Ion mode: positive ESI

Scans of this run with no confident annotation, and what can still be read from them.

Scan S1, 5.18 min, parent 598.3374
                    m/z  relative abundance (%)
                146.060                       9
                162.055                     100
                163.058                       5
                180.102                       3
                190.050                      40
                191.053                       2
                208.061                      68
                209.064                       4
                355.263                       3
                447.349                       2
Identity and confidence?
Formula candidates: C31H52NO8S+ (score 0.16, explains 100%).

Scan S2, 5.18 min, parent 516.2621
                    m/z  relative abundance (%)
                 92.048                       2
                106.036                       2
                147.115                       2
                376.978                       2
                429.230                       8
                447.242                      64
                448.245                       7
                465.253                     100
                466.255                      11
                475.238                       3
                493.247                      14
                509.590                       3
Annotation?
Formula candidates: C25H42NO8S+ (score 0.64, explains 73%). Assuming C25H42NO8S+: peaks explained: 447.242 C22H39O7S+, 429.230 C22H37O6S+.

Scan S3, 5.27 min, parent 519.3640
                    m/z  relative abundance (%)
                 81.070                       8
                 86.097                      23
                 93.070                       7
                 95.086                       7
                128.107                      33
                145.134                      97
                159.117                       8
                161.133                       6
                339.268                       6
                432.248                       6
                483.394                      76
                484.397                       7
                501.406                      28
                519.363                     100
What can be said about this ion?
Small ions: 161.133 C12H17+, 159.117 C12H15+, 95.086 C7H11+, 93.070 C7H9+, 86.097 C5H12N+, 81.070 C6H9+.

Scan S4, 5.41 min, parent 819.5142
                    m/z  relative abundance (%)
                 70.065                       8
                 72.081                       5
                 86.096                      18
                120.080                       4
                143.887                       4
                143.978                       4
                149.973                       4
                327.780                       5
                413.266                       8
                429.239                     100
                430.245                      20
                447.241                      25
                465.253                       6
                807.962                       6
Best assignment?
Small ions: 86.096 C5H12N+, 72.081 C4H10N+, 70.065 C4H8N+.

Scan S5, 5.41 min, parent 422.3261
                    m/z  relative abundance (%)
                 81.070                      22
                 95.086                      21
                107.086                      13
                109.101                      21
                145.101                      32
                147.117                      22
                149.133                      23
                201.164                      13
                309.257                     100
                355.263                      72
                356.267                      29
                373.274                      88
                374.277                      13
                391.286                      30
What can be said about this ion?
Likely methyl (3alpha)-3-hydroxy-12-oxocholan-24-oate, COC(=O)CCC(C)C1CCC2C3CCC4CC(O)CCC4(C)C3CC(=O)C12C or a close isomer (C25H40O4, [M+NH4]+).
Fragment ions: 391.286 C24H39O4+; 373.274 C24H37O3+; 355.263 C24H35O2+; 309.257 C23H33+; 201.164 C15H21+; 149.133 C11H17+; 147.117 C11H15+; 145.101 C11H13+; 109.101 C8H13+; 107.086 C8H11+; 95.086 C7H11+; 81.070 C6H9+
Chance of each structure for C25H40O4 [M+NH4]+: methyl (3alpha)-3-hydroxy-12-oxocholan-24-oate, COC(=O)CCC(C)C1CCC2C3CCC4CC(O)CCC4(C)C3CC(=O)C12C 0.19; COC(=O)CCC(C)C1CCC2C3CCC4CCCCC4(C)C3C(O)C(=O)C12C 0.07; COC1CCC2(C)C(CCC3C2CC(=O)C2(C)C(C(C)CCC(=O)O)CCC32)C1 0.05; other 0.69

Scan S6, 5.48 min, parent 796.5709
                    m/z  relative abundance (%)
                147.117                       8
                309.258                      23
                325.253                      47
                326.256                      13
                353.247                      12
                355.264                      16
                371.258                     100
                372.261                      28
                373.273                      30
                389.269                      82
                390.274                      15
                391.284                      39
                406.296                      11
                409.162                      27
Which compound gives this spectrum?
Best ion formula, uncertain: C48H78NO8+.
Fragment ions: 406.296 C24H40NO4+; 391.284 C24H39O4+; 389.269 C24H37O4+; 373.273 C24H37O3+; 371.258 C24H35O3+; 355.264 C24H35O2+; 353.247 C24H33O2+; 325.253 C23H33O+; 309.258 C23H33+; 147.117 C11H15+
Chance of each structure for C48H74O8 [M+NH4]+: CC(CCC(=O)O)C1CCC2C3CCC4CC(OC(=O)CCC(C)C5CCC6C7C(O)CC8CC(O)CCC8(C)C7CC(=O)C56C)CCC4(C)C3CC(=O)C12C (in silico) 0.13; other 0.87

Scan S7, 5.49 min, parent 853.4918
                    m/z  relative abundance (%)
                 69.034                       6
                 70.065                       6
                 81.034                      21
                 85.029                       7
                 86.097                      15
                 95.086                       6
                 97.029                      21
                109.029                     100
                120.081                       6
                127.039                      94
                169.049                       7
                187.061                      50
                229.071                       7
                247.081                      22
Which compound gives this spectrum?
Small ions: 127.039 C6H7O3+, 120.081 C8H10N+, 109.029 C6H5O2+, 97.029 C5H5O2+, 95.086 C7H11+, 86.097 C5H12N+, 85.029 C4H5O2+, 81.034 C5H5O+, 70.065 C4H8N+, 69.034 C4H5O+.

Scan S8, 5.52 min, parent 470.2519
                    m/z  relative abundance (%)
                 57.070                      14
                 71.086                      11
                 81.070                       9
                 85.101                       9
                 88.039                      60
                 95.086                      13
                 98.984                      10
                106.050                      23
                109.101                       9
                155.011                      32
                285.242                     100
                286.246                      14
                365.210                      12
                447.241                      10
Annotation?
Tentatively the lipid LPS 14:0 (C20H40NO9P, [M+H]+).
Fragment ions: 365.210 C17H34O6P+; 285.242 C17H33O3+; 155.011 C3H8O5P+; 109.101 C8H13+; 106.050 C3H8NO3+; 98.984 H4O4P+; 95.086 C7H11+; 88.039 C3H6NO2+; 85.101 C6H13+; 81.070 C6H9+; 71.086 C5H11+; 57.070 C4H9+

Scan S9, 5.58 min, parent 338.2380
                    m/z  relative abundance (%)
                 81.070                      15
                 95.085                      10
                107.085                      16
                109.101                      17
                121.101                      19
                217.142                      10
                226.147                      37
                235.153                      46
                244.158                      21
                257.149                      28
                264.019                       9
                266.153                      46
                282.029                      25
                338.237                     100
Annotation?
Small ions: 121.101 C9H13+, 109.101 C8H13+, 107.085 C8H11+, 95.085 C7H11+, 81.070 C6H9+.

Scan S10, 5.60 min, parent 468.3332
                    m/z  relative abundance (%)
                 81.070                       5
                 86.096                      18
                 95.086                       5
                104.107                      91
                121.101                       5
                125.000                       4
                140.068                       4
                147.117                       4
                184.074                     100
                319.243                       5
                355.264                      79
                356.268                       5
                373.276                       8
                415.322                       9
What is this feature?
Small ions: 104.107 C5H14NO+, 95.086 C7H11+, 86.096 C5H12N+.

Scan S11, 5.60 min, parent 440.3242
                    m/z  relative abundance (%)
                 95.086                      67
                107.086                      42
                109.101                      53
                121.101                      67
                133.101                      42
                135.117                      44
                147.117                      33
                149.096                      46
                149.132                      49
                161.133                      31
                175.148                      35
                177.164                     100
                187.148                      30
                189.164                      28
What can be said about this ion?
Small ions: 161.133 C12H17+, 149.132 C11H17+, 149.096 C10H13O+, 147.117 C11H15+, 135.117 C10H15+, 133.101 C10H13+, 121.101 C9H13+, 109.101 C8H13+, 107.086 C8H11+, 95.086 C7H11+.

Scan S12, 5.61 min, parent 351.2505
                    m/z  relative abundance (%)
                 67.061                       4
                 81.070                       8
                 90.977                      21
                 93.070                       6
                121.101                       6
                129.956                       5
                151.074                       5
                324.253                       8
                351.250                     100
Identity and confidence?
Small ions: 121.101 C9H13+, 93.070 C7H9+, 81.070 C6H9+.

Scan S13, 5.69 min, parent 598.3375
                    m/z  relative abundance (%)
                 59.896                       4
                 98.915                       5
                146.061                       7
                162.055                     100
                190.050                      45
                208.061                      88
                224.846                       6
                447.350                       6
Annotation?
Formula candidates: C34H48NO8+ (score 0.61, explains 82%). Assuming C34H48NO8+: fragments: 208.061 C10H10NO4+, 190.050 C10H8NO3+, 162.055 C9H8NO2+, 146.061 C9H8NO+.

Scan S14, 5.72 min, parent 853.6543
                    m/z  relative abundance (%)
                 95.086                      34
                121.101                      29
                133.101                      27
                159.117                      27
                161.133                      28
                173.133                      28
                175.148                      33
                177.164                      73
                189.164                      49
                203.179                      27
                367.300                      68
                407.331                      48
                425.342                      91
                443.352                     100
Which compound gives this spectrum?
Small ions: 173.133 C13H17+, 161.133 C12H17+, 159.117 C12H15+, 133.101 C10H13+, 121.101 C9H13+, 95.086 C7H11+.

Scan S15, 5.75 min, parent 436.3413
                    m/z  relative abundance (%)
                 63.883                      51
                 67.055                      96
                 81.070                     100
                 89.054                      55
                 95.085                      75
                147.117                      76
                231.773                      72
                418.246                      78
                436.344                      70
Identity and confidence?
Best ion formula, uncertain: C26H46NO4+.
Fragment ions: 436.344 C26H46NO4+ (precursor); 147.117 C11H15+; 95.085 C7H11+; 81.070 C6H9+; 67.055 C5H7+
